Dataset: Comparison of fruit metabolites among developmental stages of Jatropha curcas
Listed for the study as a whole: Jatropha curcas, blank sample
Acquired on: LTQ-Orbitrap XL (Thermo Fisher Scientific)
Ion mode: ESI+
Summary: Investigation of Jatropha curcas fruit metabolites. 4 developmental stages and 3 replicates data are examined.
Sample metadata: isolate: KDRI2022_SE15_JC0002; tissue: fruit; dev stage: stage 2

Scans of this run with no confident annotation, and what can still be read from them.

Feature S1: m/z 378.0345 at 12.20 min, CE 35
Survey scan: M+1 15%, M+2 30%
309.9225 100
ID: Likely inorganic or metal-containing ion. This scan alone may not settle the call. Confidence 0.78.

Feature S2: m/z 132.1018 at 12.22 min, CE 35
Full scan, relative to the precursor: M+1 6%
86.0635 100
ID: Ion formula C6H14NO2+; adduct and structure open. Much of the strong signal is not assigned to this ion.

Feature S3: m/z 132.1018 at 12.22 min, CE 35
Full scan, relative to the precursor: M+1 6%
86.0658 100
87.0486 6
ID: Tentative composition C6H14NO2+. Much of the strong signal is not assigned to this ion.

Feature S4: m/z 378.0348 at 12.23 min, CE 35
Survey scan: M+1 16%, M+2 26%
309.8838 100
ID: Likely inorganic or metal-containing ion. This scan alone may not settle the call. Confidence 0.78.

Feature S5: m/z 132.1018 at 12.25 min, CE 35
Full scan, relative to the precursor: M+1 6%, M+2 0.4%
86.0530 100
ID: Ion formula C6H14NO2+; adduct and structure open. This scan alone may not settle the call. Much of the strong signal is not assigned to this ion.

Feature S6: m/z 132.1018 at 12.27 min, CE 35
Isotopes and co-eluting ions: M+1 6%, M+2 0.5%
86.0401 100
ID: Tentative composition C6H14NO2+. Much of the strong signal is not assigned to this ion.

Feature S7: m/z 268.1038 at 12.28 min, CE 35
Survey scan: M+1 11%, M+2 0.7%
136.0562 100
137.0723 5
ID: Ion formula C10H14N5O4+; adduct and structure open. This scan alone may not settle the call. Much of the strong signal is not assigned to this ion.

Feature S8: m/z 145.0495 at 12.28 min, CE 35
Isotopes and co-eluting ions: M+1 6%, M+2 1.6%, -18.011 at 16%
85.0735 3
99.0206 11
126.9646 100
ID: Tentative composition C6H9O4+. This scan alone may not settle the call. Much of the strong signal is not assigned to this ion.

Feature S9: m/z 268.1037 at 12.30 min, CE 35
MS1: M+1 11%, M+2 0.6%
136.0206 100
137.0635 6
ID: Ion formula C10H14N5O4+; adduct and structure open. This scan alone may not settle the call. Much of the strong signal is not assigned to this ion.

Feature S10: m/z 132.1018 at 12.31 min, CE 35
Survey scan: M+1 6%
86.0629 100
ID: Tentative composition C6H14NO2+. Much of the strong signal is not assigned to this ion.

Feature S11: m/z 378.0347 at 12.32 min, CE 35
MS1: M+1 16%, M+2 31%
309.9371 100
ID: Likely inorganic or metal-containing ion. This scan alone may not settle the call. Confidence 0.78.

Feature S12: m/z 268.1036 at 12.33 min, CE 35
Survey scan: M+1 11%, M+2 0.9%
136.0512 100 C6H6N3O+ loss of C4H8N2O3
137.1234 6
ID: [M+H]+ of C10H13N5O4, probably Adenosine, Nc1ncnc2c1ncn2C1OC(CO)C(O)C1O. This scan alone may not settle the call. Confidence 0.74.
Chance of each structure for C10H13N5O4 [M+H]+: Adenosine, Nc1ncnc2c1ncn2C1OC(CO)C(O)C1O, p=0.74; other, p=0.26

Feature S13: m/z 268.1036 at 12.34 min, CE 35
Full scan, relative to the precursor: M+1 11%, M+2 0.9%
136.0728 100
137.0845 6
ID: Ion formula C10H14N5O4+; adduct and structure open. This scan alone may not settle the call.

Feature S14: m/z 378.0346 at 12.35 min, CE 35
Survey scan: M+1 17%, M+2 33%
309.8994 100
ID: Likely inorganic or metal-containing ion. This scan alone may not settle the call. Confidence 0.78.

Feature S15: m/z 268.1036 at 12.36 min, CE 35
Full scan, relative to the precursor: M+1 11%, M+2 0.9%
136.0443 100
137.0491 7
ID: Ion formula C10H14N5O4+; adduct and structure open. This scan alone may not settle the call. Much of the strong signal is not assigned to this ion.

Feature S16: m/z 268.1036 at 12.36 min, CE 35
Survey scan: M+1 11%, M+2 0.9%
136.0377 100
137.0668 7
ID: [M+H]+ of C10H13N5O4, probably Adenosine, Nc1ncnc2c1ncn2C1OC(CO)C(O)C1O. This scan alone may not settle the call. Confidence 0.70.
Chance of each structure for C10H13N5O4 [M+H]+: Adenosine, Nc1ncnc2c1ncn2C1OC(CO)C(O)C1O, p=0.70; other, p=0.30

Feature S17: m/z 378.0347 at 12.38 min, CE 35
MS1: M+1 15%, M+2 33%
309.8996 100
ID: Likely inorganic or metal-containing ion. This scan alone may not settle the call. Confidence 0.78.

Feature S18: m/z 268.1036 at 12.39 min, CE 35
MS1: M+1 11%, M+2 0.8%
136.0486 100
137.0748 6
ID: Tentative composition C10H14N5O4+. This scan alone may not settle the call. Confidence 0.88.
Chance of each structure for C10H13N5O4 [M+H]+: Adenosine, Nc1ncnc2c1ncn2C1OC(CO)C(O)C1O, p=0.15; other, p=0.85

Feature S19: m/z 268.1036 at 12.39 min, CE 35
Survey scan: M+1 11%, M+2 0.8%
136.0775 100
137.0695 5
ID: Tentative composition C10H14N5O4+. This scan alone may not settle the call. Much of the strong signal is not assigned to this ion.
